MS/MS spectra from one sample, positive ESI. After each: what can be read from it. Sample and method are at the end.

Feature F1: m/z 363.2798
large: 363.2783 [precursor] / 186.1288 [C13H16N+]. medium: 346.1591 / 171.1037 / 146.0977 [C10H12N+]. small: 218.1148 / 176.1456 / 174.0851 / 170.0927 / 156.0741 / 144.0810 [C10H10N+] / 131.0744 / 111.0462.
Tentatively Bis(2,6-diisopropylphenyl)carbodiimide, CC(C)c1cccc(C(C)C)c1N=C=Nc1c(C(C)C)cccc1C(C)C or a related isomer (C25H34N2, [M+H]+). Estimated probability 0.62. Retention 691 s.
Structure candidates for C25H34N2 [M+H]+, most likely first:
- 0.37 Bis(2,6-diisopropylphenyl)carbodiimide, CC(C)c1cccc(C(C)C)c1N=C=Nc1c(C(C)C)cccc1C(C)C
- 0.04 N,N'-bis[2,3-di(propan-2-yl)phenyl]methanediimine, CC(C)c1cccc(N=C=Nc2cccc(C(C)C)c2C(C)C)c1C(C)C
- 0.04 CC(C)c1ccc(N=C=Nc2c(C(C)C)cccc2C(C)C)c(C(C)C)c1
- 0.55 something else

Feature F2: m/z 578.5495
large: 578.5457 [precursor] / 560.5734 / 560.5437 [C37H70NO2+ (loss of H2O)] / 290.2847 [C20H36N+]. medium: 560.5198 / 308.2895 / 270.2683 / 97.1039 / 94.0652 [C6H8N+] / 81.0711 [C6H9+] / 69.0722. small: 273.2732 / 270.2950 / 270.2799 [C17H36NO+].
Likely the lipid Cer 37:2;O2 (C37H71NO3, [M+H]+). A better scan would help confirm this. Estimated probability 0.77. Retention 691 s.

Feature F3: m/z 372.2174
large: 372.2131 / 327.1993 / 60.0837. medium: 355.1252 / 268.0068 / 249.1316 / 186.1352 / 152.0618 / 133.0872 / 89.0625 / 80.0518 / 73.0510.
Ion formula probably C22H30NO4+. This ion alone may not settle the call. Much of the strong signal is not assigned to this ion. Retention 691 s.

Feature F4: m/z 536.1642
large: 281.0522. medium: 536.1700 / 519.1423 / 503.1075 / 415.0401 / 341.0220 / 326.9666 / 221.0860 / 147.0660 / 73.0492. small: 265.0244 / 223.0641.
Likely siloxane background ion. Estimated probability 0.95. Retention 691 s.

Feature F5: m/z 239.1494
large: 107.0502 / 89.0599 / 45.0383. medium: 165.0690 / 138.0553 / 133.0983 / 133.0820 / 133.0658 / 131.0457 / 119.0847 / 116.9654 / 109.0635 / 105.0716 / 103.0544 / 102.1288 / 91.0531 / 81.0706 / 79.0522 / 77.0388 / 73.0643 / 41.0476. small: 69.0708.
Low-mass fragments fit 102.1288 C6H16N+, 89.0599 C4H9O2+, 81.0706 C6H9+. No formula scored well. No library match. Retention 693 s.

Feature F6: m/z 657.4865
large: 639.5744 / 384.3252 / 358.3101. medium: 589.4639 [C35H66KO4+ (loss of C4H4O)] / 401.3569 [C26H50K+] / 375.3369 [C24H48K+] / 355.2944. small: 105.0707 [C8H9+].
Composition C39H70KO5+; not identified further. Class: Glycerolipids. This ion alone may not settle the call. Estimated probability 0.93. Retention 691 s.

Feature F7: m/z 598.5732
large: 598.5743 [precursor] / 580.5625 [C37H74NO3+ (loss of H2O)]. medium: 562.5443 / 300.2893 [C18H38NO2+] / 298.3091 [C19H40NO+] / 280.3028 [C19H38N+].
Tentatively the lipid Cer 37:0;O3 (C37H75NO4, [M+H]+). Estimated probability 0.59. Retention 688 s.

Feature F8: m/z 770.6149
large: 752.5961 / 590.5483 [C38H72NO3+] / 572.5289 [C34H70NO5+] / 262.2542 [C18H32N+]. medium: 572.5624 [C35H74NO4+] / 560.5352 / 328.3167 / 280.2665 [C18H34NO+]. small: 770.6069 [precursor] / 574.5327.
Composition C44H84NO9+; not identified further. Class: Sphingolipids. Estimated probability 0.97. Retention 691 s.

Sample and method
Source given for the study: unidentified soil organisms
MS platform: TripleTOF 5600
Sample metadata: method: positive mode, TripleTOF 5600; material: soil
Dataset: Nitrogen deposition soil samples
Keywords: untargeted soil metabolomics
